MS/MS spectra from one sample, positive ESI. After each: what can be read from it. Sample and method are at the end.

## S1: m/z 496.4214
Small peaks [below 15%]	111.1172; 177.1123; 247.8970; 283.1752 [C12H27O7+]; 285.2791
Mid-size peaks [15-50%]	85.1012 [C6H13+]; 133.0858; 479.3952 [C26H55O7+ loss of NH3]
Big peaks [above 50% of base peak]	89.0598
What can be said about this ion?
[M+NH4]+ of C26H54O7; a weak lead is 3,6,9,12,15,18-Hexaoxadotriacontan-1-ol, CCCCCCCCCCCCCCOCCOCCOCCOCCOCCOCCO or something close to it. Class: Organooxygen compounds. Eluted at 413 s.
Ranked candidates for C26H54O7 [M+NH4]+: 3,6,9,12,15,18-Hexaoxadotriacontan-1-ol, CCCCCCCCCCCCCCOCCOCCOCCOCCOCCOCCO, p=0.57 | something else, p=0.43

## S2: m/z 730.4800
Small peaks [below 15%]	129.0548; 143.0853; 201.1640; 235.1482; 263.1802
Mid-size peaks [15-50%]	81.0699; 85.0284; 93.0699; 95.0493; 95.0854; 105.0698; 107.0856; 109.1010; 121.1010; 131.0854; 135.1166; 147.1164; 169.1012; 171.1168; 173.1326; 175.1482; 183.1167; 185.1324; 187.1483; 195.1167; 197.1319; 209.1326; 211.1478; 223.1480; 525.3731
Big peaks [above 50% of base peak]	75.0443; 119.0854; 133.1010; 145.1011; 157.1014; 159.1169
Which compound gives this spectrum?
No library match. Candidate ion formulas, none certain: C42H69NO7P+, score 0.40. By mass alone: 173.1326 C13H17+, 171.1168 C13H15+, 169.1012 C13H13+, 159.1169 C12H15+, 157.1014 C12H13+, 147.1164 C11H15+, 145.1011 C11H13+, 143.0853 C11H11+, 135.1166 C10H15+, 133.1010 C10H13+, 131.0854 C10H11+, 129.0548 C6H9O3+, 121.1010 C9H13+, 119.0854 C9H11+, 109.1010 C8H13+, 107.0856 C8H11+, 105.0698 C8H9+, 95.0854 C7H11+, 95.0493 C6H7O+, 93.0699 C7H9+, 85.0284 C4H5O2+, 81.0699 C6H9+, 75.0443 C3H7O2+. Eluted at 416 s.

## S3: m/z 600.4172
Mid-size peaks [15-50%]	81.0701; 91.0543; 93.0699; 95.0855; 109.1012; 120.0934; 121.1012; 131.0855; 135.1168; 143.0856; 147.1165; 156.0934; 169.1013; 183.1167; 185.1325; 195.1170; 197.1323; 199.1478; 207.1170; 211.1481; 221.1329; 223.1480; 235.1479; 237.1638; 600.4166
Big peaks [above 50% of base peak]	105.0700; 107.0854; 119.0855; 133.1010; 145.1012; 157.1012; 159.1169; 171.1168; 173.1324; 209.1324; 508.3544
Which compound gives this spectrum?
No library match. Candidate ion formulas, none certain: C36H59NO4P+, score 0.25. By mass alone: 173.1324 C13H17+, 171.1168 C13H15+, 169.1013 C13H13+, 159.1169 C12H15+, 157.1012 C12H13+, 147.1165 C11H15+, 145.1012 C11H13+, 143.0856 C11H11+, 135.1168 C10H15+, 133.1010 C10H13+, 131.0855 C10H11+, 121.1012 C9H13+, 119.0855 C9H11+, 109.1012 C8H13+, 107.0854 C8H11+, 105.0700 C8H9+, 95.0855 C7H11+, 93.0699 C7H9+, 91.0543 C7H7+, 81.0701 C6H9+. Eluted at 419 s.

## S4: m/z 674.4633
Small peaks [below 15%]	83.0493 [C5H7O+]; 100.9819; 101.0599 [C5H9O2+]; 107.0490 [C7H7O+ hydroxybenzyl]; 149.0598 [C9H9O2+]; 159.0805; 161.0808 [C7H13O4+]; 186.8997; 205.1225; 219.1746 [C15H23O+]; 379.2467 [C22H35O5+]; 489.2483 [C27H37O8+ loss of C12H27N]; 545.3104 [C31H45O8+ loss of C8H19N]; 583.3626; 587.7891; 615.3385
Mid-size peaks [15-50%]	163.1116 [C11H15O+]; 415.1750; 433.1856 [C23H29O8+]; 471.2370; 527.3000
Big peaks [above 50% of base peak]	267.1226 [C14H19O5+]; 323.1851 [C18H27O5+]
What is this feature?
Likely CC(C)(C)c1cc(CCC(=O)OCC(CO)(CO)COC(=O)CCc2cc(C(C)(C)C)c(O)c(C(C)(C)C)c2)cc(C(C)(C)C)c1O (C39H60O8, [M+NH4]+). Class: Benzene and substituted derivatives. Eluted at 422 s.
Ranked candidates for C39H60O8 [M+NH4]+: CC(C)(C)c1cc(CCC(=O)OCC(CO)(CO)COC(=O)CCc2cc(C(C)(C)C)c(O)c(C(C)(C)C)c2)cc(C(C)(C)C)c1O, p=0.77 | something else, p=0.23

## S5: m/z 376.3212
Small peaks [below 15%]	81.0701; 83.0856; 85.1012; 91.0541; 93.0701; 95.0855; 109.1015
Mid-size peaks [15-50%]	138.0913 [C8H12NO+]; 376.3208 [C24H42NO2+ precursor]
Big peaks [above 50% of base peak]	121.0647 [C8H9O+]
What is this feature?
Likely N-[2-(4-hydroxyphenyl)ethyl]hexadecanamide, CCCCCCCCCCCCCCCC(=O)NCCc1ccc(O)cc1 or a close isomer (C24H41NO2, [M+H]+). Class: Phenols. Eluted at 423 s.
Ranked candidates for C24H41NO2 [M+H]+: N-[2-(4-hydroxyphenyl)ethyl]hexadecanamide, CCCCCCCCCCCCCCCC(=O)NCCc1ccc(O)cc1, p=0.49 | something else, p=0.51

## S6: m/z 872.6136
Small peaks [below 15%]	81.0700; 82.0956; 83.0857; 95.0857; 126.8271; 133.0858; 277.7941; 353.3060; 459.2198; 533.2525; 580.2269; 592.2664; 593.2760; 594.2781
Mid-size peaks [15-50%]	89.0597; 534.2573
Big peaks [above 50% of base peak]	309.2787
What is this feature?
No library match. Formula: undetermined. By mass alone: 133.0858 C6H13O3+, 89.0597 C4H9O2+. Eluted at 438 s.

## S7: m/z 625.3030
Small peaks [below 15%]	298.8169; 365.4501; 382.3515; 436.2246; 437.2320; 451.2445; 464.2194; 478.2341 [C27H32N3O5+ loss of C9H9NO]; 493.2294; 523.2694 [C32H35N4O3+ loss of C4H6O3]; 582.2811; 593.2797
Mid-size peaks [15-50%]	479.2432; 625.3021 [C36H41N4O6+ precursor]
Big peaks [above 50% of base peak]	565.2807 [C34H37N4O4+ loss of C2H4O2]
What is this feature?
Ion C36H41N4O6+, likely [M+H]+ of C36H40N4O6; structure open. Class: Tetrapyrroles and derivatives. Eluted at 441 s.
Ranked candidates for C36H40N4O6 [M+H]+: CCC1c2cc3[nH]c4c(c3C)C(=O)C(C(=O)OC)c4c3nc(cc4[nH]c(cc(n2)C1C)c(C(C)=O)c4C)C(C)C3CCC(=O)OC, p=0.30 | CCC1=C(C)c2cc3[nH]c(cc4nc(c5c6[nH]c(cc1n2)c(C)c6=C(O)C5(C)C(=O)OC)C(CCC(=O)OC)C4C)c(C)c3=CO, p=0.13 | C=CC1=Cc2cc3nc(c(COC(C)=O)c4[nH]c(cc5[nH]c(cc1n2)c(C)c5CC)c(C)c4C(=O)OC)C(CCC(=O)OC)C3C, p=0.05 | COC(=O)CCc1c(C)c2cc3nc(cc4nc(cc5[nH]c(cc5C)cc1[nH]2)C(C)=C4CCOC(C)=O)C(C)=C3CCOC(C)=O, p=0.04 | something else, p=0.48

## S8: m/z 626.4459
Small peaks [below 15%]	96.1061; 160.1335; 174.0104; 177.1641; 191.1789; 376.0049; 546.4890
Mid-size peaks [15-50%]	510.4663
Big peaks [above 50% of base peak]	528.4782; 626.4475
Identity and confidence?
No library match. Formula: undetermined. Precursor loses SO3 to 546.4890. By mass alone: 160.1335 C8H18NO2+. Eluted at 445 s.

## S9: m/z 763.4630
Small peaks [below 15%]	91.0543; 91.9854; 103.0540; 105.0698 [C8H9+]; 132.0810; 134.9203; 138.8491; 148.0755; 158.1170; 159.8458; 166.0872; 184.0741; 216.1384 [C14H18NO+]; 220.0970 [C12H14NO3+]; 234.1491 [C14H20NO2+]; 238.2168; 256.2259; 283.2087; 284.2219; 288.1597 [C17H22NO3+]; 313.1533; 318.2057; 333.1808 [C18H25N2O4+]; 358.2755; 373.2477 [C22H33N2O3+]; 386.2701 [C24H36NO3+]; 401.2431 [C23H33N2O4+]; 471.3544 [C24H47N4O5+]; 499.3548; 588.4026
Mid-size peaks [15-50%]	86.0965 [C5H12N+]; 305.1854 [C17H25N2O3+]; 403.2956 [C24H39N2O3+]; 735.4692 [C42H63N4O7+ loss of CO]
Big peaks [above 50% of base peak]	120.0807 [C8H10N+]; 188.1432 [C13H18N+]
What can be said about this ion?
Ion C43H63N4O8+, likely [M+H]+ of C43H62N4O8; structure open. Class: Peptidomimetics. Eluted at 451 s.

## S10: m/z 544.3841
Small peaks [below 15%]	105.0699; 133.0647 [C9H9O+]; 151.0753 [C9H11O2+]; 161.0596 [C10H9O2+]; 163.0754; 189.0544 [C11H9O3+]; 197.0805 [C10H13O4+]; 243.0862 [C11H15O6+]
Mid-size peaks [15-50%]	179.0701 [C10H11O3+]; 207.0650 [C11H11O4+]
Big peaks [above 50% of base peak]	225.0757 [C11H13O5+]
Which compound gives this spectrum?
Tentative composition C29H54NO8+. This ion alone may not settle the call. Eluted at 456 s.

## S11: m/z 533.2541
Small peaks [below 15%]	456.2266; 459.2512; 471.1827; 471.2532; 485.1960; 486.2044; 487.2492 [C32H31N4O+ loss of CH2O2]; 489.2653; 499.2159; 500.2203 [C32H28N4O2+•]; 501.2306; 505.2609 [C32H33N4O2+ loss of CO]; 518.2350
Big peaks [above 50% of base peak]	515.2436 [C33H31N4O2+ loss of H2O]; 533.2540 [C33H33N4O3+ precursor]
Annotation?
Ion C33H33N4O3+, likely [M+H]+ of C33H32N4O3; structure open. Class: Tetrapyrroles and derivatives. Eluted at 457 s.

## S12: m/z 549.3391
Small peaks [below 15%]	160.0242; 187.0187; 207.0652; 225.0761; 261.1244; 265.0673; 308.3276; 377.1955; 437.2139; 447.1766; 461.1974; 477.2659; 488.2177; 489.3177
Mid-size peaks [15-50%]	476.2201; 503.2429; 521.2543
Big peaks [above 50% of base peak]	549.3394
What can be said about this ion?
Ion C29H50NaO8+, likely [M+Na]+ of C29H50O8; structure open. Eluted at 461 s.

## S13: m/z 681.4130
Small peaks [below 15%]	148.8313; 229.9827; 527.3110 [C33H44NaO4+ loss of C9H14O2]; 603.3788 [C40H52NaO3+ loss of C2H6O3]; 621.3885 [C40H54NaO4+ loss of C2H4O2]; 663.4039 [C42H56NaO5+ loss of H2O]
Big peaks [above 50% of base peak]	681.4124 [C42H58NaO6+ precursor]
Identity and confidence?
Likely Fucoxanthin, CC(=O)OC1CC(C)(C)C(=C=CC(C)=CC=CC(C)=CC=CC=C(C)C=CC=C(C)C(=O)CC23OC2(C)CC(O)CC3(C)C)C(C)(O)C1 or a close isomer (C42H58O6, [M+Na]+). Class: Prenol lipids. Eluted at 461 s.
Ranked candidates for C42H58O6 [M+Na]+: Fucoxanthin, CC(=O)OC1CC(C)(C)C(=C=CC(C)=CC=CC(C)=CC=CC=C(C)C=CC=C(C)C(=O)CC23OC2(C)CC(O)CC3(C)C)C(C)(O)C1, p=0.44 | CC(=O)OC1CC(C)(C)C2(C=CC(C)=CC=CC(C)=CC=CC=C(C)C=CC=C(C)C(=O)CC34OC3(C)CC(O)CC4(C)C)OC2(C)C1, p=0.05 | CC(=O)OC1CC(C)(C)C(=CCC(C)=CC=CC(C)=CC=CC=C(C)C=CC=C(C)C(=O)CC23OC2(C)CC(O)CC32CC2)C(C)(O)C1, p=0.04 | CC(=O)OC1CC(C)(C)C(=CCC(C)=CC=CC(C)=CC=CC=C(C)C=CC=C(C)C(=O)CC23OC2(C)CC(O)C2CC23C)C(C)(O)C1, p=0.04 | CC(=O)OC1CC(C)(C)C(=CCC(C)=CC=CC(C)=CCCC=C(C)C=CC=C(C)C(=O)CC23OC2(C)CC(O)C2CC23C)C2(O)CC12, p=0.03 | something else, p=0.40

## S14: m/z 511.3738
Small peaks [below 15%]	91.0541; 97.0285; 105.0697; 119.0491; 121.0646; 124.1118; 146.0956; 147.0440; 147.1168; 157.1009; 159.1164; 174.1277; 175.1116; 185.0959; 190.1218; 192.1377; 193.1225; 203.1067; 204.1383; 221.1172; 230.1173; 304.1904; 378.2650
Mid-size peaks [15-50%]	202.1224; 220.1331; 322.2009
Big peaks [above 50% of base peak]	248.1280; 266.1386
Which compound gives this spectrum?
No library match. Candidate ion formulas, none certain: C28H51N2O6+, score 0.74. If C28H51N2O6+: peaks explained: 322.2009 C18H28NO4+, 266.1386 C14H20NO4+, 248.1280 C14H18NO3+, 230.1173 C14H16NO2+, 221.1172 C13H17O3+, 220.1331 C13H18NO2+, 203.1067 C13H15O2+, 202.1224 C13H16NO+, 175.1116 C12H15O+, 174.1277 C12H16N+, 147.1168 C11H15+. Eluted at 463 s.

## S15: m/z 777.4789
Small peaks [below 15%]	86.0965 [C5H12N+]; 103.0540; 105.0698 [C8H9+]; 130.0653; 132.0809; 148.0757; 154.1592; 166.0864; 172.1334; 216.1382 [C14H18NO+]; 234.1123 [C13H16NO3+]; 234.1485 [C14H20NO2+]; 238.2165; 256.2270 [C15H30NO2+]; 259.1438; 274.1797; 284.2217; 302.1748 [C18H24NO3+]; 318.2052; 347.1960 [C19H27N2O4+]; 358.2762; 386.2679 [C24H36NO3+]; 387.2639 [C23H35N2O3+]; 415.2583 [C24H35N2O4+]; 431.2914; 466.2718; 471.3583 [C29H47N2O3+]; 499.3543 [C30H47N2O4+]; 517.3257; 602.4155; 630.4086
Mid-size peaks [15-50%]	319.2014 [C18H27N2O3+]; 403.2953 [C24H39N2O3+]; 749.4838 [C43H65N4O7+ loss of CO]
Big peaks [above 50% of base peak]	120.0807 [C8H10N+]; 188.1431 [C13H18N+]
Annotation?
Ion C44H65N4O8+, likely [M+H]+ of C44H64N4O8; structure open. Class: Peptidomimetics. Eluted at 466 s.

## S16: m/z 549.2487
Small peaks [below 15%]	91.9269; 112.0376; 131.1380; 137.9014; 139.8195; 223.8384; 225.0768 [C12H9N4O+]; 270.7301; 377.1934; 419.2052; 437.2090; 448.2289 [C31H30NO2+ loss of C2H3N3O2]; 457.4756; 461.1956 [C29H25N4O2+ loss of C4H8O2]; 462.2407; 476.2200; 488.2186; 489.2312; 489.3154; 493.2204; 504.2515 [C32H32N4O2+•]; 521.2541 [C32H33N4O3+ loss of CO]; 531.2379 [C33H31N4O3+ loss of H2O]
Mid-size peaks [15-50%]	477.2649 [C31H33N4O+ loss of C2O3]; 503.2434 [C32H31N4O2+ loss of CH2O2]; 505.2604 [C32H33N4O2+ loss of CO2]
Big peaks [above 50% of base peak]	549.2485 [C33H33N4O4+ precursor]
What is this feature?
Tentative composition C33H33N4O4+. Eluted at 466 s.
Ranked candidates for C33H32N4O4 [M+H]+: C=Cc1c(C)c2cc3nc4c5c6[nH]c(cc7nc(cc1[nH]2)C(C)=C7CC)c(C)c6C(=O)OC5(O)C(=O)CCC4C3C, p=0.09 | C=CC1=C(C)c2cc3[nH]c(c4c5[nH]c(cc6nc(cc1n2)C(C)=C6CC)c(C)c5C(=O)OC4=O)C(CCC=O)C3C (in silico), p=0.05 | something else, p=0.86

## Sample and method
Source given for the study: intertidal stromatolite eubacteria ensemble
Acquired on: Q Exactive
Study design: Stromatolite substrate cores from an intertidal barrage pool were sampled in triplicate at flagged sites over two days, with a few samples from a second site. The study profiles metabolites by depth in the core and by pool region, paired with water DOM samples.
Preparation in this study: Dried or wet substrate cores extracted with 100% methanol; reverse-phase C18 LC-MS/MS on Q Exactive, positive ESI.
This injection: core depth: bottom; extract: methanol (100%); time: day 2; material: stromatolite substrate core; setting: Lower of pool; method: C18 reverse phase, positive ESI, Q Exactive
Dataset: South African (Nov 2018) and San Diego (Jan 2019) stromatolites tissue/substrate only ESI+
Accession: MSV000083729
